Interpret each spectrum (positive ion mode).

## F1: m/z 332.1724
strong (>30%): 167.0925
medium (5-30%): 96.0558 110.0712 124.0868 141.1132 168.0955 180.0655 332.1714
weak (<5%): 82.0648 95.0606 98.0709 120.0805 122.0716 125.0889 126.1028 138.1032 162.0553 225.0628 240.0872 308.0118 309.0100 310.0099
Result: Formula candidates: C16H22N5O3+ 0.75. Top candidate: [M+H]+ of C16H21N5O3. If C16H22N5O3+: fragments: 180.0655 C9H10NO3+, 141.1132 C6H13N4+, 124.0868 C6H10N3+, 120.0805 C8H10N+, 110.0712 C5H8N3+, 96.0558 C4H6N3+. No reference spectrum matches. RT 4.8 min.

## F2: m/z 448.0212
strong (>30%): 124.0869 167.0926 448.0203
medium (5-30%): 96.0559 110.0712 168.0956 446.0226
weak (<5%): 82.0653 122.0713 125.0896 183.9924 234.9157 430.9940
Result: By mass alone: 124.0869 C6H10N3+, 110.0712 C5H8N3+. No formula scored well. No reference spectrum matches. RT 4.8 min.

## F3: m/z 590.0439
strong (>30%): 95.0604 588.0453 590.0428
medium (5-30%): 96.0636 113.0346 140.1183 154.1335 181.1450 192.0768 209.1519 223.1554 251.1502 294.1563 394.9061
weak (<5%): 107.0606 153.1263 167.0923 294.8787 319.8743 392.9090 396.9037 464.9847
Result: By mass alone: 154.1335 C8H16N3+, 140.1183 C7H14N3+, 113.0346 C4H5N2O2+, 95.0604 C5H7N2+. No formula scored well. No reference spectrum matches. RT 4.8 min.

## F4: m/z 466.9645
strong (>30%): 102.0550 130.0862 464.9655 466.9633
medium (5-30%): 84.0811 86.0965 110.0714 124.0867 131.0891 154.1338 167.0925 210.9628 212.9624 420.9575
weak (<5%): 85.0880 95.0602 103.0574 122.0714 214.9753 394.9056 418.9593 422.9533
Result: Precursor loses CH2O2 to 420.9575. By mass alone: 154.1338 C8H16N3+, 130.0862 C6H12NO2+, 124.0867 C6H10N3+, 110.0714 C5H8N3+, 102.0550 C4H8NO2+, 86.0965 C5H12N+, 84.0811 C5H10N+. No formula scored well. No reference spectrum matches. RT 4.8 min.

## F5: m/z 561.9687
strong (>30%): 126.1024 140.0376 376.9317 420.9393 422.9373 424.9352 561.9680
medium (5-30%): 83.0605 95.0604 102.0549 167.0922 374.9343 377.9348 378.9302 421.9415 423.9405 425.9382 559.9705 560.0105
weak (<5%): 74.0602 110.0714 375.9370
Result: Reads as inorganic or metal-containing ion. RT 4.8 min.

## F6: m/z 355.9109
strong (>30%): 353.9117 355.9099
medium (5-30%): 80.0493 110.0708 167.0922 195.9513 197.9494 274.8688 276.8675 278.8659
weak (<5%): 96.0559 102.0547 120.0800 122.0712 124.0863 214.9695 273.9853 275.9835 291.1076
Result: By mass alone: 124.0863 C6H10N3+, 122.0712 C6H8N3+, 120.0800 C8H10N+, 110.0708 C5H8N3+, 102.0547 C4H8NO2+, 80.0493 C5H6N+. No formula scored well. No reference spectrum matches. RT 4.8 min.

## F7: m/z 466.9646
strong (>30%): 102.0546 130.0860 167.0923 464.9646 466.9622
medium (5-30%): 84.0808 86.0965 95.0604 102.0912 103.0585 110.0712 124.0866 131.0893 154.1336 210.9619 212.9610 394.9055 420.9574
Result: By mass alone: 154.1336 C8H16N3+, 130.0860 C6H12NO2+, 124.0866 C6H10N3+, 110.0712 C5H8N3+, 102.0912 C5H12NO+, 102.0546 C4H8NO2+, 95.0604 C5H7N2+, 86.0965 C5H12N+, 84.0808 C5H10N+. No formula scored well. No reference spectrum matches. RT 4.8 min.

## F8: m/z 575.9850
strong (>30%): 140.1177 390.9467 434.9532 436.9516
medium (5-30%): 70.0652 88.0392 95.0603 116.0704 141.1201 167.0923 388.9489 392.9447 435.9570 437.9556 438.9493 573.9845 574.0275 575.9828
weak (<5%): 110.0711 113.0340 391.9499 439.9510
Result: By mass alone: 140.1177 C7H14N3+, 116.0704 C5H10NO2+, 95.0603 C5H7N2+, 88.0392 C3H6NO2+, 70.0652 C4H8N+. No formula scored well. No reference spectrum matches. RT 4.8 min.

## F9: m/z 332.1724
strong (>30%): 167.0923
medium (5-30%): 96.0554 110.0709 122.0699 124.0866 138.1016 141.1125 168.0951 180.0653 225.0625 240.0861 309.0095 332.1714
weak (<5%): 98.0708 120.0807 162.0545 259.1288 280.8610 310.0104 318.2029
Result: By mass alone: 124.0866 C6H10N3+, 110.0709 C5H8N3+, 96.0554 C4H6N3+. Formula candidates: C16H22N5O3+ 0.16. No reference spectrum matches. RT 4.8 min.

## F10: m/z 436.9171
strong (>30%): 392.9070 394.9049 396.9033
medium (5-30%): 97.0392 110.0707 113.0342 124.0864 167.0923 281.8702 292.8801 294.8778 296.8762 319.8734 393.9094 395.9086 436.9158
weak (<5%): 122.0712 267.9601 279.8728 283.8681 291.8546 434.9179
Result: Reads as inorganic or metal-containing ion. RT 4.8 min.

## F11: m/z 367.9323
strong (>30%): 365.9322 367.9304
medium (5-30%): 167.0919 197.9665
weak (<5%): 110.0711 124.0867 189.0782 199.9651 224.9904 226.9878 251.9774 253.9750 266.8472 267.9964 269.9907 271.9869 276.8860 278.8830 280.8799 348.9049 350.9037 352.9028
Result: Reads as inorganic or metal-containing ion. RT 4.8 min.

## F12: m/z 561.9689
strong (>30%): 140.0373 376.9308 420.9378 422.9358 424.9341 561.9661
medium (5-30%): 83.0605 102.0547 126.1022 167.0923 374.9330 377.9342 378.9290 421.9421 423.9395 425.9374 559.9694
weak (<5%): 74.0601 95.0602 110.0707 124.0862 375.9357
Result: Reads as inorganic or metal-containing ion. RT 4.8 min.

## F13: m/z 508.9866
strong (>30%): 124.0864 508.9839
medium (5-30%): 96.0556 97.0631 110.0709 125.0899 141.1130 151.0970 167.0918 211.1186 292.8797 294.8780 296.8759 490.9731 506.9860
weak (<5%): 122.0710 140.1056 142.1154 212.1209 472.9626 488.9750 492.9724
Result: By mass alone: 141.1130 C6H13N4+, 124.0864 C6H10N3+, 110.0709 C5H8N3+, 96.0556 C4H6N3+. No formula scored well. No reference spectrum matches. RT 4.9 min.

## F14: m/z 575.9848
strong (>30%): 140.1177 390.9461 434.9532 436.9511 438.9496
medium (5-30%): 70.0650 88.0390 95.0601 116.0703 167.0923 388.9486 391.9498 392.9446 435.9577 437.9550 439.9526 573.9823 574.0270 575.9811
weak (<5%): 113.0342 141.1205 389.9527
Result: By mass alone: 140.1177 C7H14N3+, 116.0703 C5H10NO2+, 95.0601 C5H7N2+, 88.0390 C3H6NO2+, 70.0650 C4H8N+. No formula scored well. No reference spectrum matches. RT 4.9 min.

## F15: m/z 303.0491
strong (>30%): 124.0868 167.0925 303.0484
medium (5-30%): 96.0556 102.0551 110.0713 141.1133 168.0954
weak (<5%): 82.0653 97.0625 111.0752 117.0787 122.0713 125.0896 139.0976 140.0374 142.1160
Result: Formula candidates: C9H12N4O6P+ 0.75. Top candidate: [M+H]+ of C9H11N4O6P. If C9H12N4O6P+: assigned ions: 124.0868 C6H10N3+, 110.0713 C5H8N3+, 102.0551 C4H8NO2+, 96.0556 C4H6N3+. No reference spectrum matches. RT 4.9 min.

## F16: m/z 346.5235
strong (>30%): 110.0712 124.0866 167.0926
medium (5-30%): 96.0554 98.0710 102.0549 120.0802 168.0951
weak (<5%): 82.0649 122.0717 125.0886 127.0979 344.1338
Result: By mass alone: 124.0866 C6H10N3+, 120.0802 C8H10N+, 110.0712 C5H8N3+, 102.0549 C4H8NO2+, 98.0710 C4H8N3+, 96.0554 C4H6N3+. No formula scored well. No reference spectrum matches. RT 4.9 min.

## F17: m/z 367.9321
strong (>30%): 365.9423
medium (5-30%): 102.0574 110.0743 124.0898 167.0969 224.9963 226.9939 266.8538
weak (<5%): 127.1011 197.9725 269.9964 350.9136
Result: Reads as inorganic or metal-containing ion. A better scan would help confirm this. RT 4.9 min.

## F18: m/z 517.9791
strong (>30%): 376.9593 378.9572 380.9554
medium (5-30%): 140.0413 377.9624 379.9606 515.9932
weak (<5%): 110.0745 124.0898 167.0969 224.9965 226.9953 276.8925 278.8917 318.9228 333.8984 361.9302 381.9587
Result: Reads as inorganic or metal-containing ion. RT 4.9 min.

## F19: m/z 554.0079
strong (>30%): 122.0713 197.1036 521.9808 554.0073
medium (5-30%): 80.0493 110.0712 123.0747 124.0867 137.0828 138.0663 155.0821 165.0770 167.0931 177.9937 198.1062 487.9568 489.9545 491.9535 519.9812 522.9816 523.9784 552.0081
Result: Precursor loses CH4O to 521.9808. By mass alone: 138.0663 C6H8N3O+, 124.0867 C6H10N3+, 122.0713 C6H8N3+, 110.0712 C5H8N3+, 80.0493 C5H6N+. No formula scored well. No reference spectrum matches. RT 5.0 min.

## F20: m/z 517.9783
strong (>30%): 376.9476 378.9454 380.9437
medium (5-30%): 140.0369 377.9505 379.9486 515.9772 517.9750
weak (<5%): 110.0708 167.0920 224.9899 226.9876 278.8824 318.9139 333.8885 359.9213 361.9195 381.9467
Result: Reads as inorganic or metal-containing ion. RT 5.0 min.

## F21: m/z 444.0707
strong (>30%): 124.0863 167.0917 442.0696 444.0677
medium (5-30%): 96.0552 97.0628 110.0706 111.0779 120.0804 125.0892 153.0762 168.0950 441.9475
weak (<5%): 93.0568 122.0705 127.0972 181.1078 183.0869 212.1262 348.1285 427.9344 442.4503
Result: By mass alone: 124.0863 C6H10N3+, 120.0804 C8H10N+, 110.0706 C5H8N3+, 96.0552 C4H6N3+. No formula scored well. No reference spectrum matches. RT 5.0 min.

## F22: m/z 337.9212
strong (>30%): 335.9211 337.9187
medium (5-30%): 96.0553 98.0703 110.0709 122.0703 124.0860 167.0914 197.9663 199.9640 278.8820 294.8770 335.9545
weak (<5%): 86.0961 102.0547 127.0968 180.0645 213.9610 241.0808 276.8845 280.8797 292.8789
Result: By mass alone: 110.0709 C5H8N3+, 102.0547 C4H8NO2+, 96.0553 C4H6N3+, 86.0961 C5H12N+. No formula scored well. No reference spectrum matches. RT 5.0 min.

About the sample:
Sample origin: Suberea (sponge)
Preparation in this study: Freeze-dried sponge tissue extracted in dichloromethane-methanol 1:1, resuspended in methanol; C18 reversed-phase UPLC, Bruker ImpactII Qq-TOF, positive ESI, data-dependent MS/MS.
Extract: dichloromethane-methanol (1:1)
Setting: Solomon Islands
Material: frozen sponge tissue
Method: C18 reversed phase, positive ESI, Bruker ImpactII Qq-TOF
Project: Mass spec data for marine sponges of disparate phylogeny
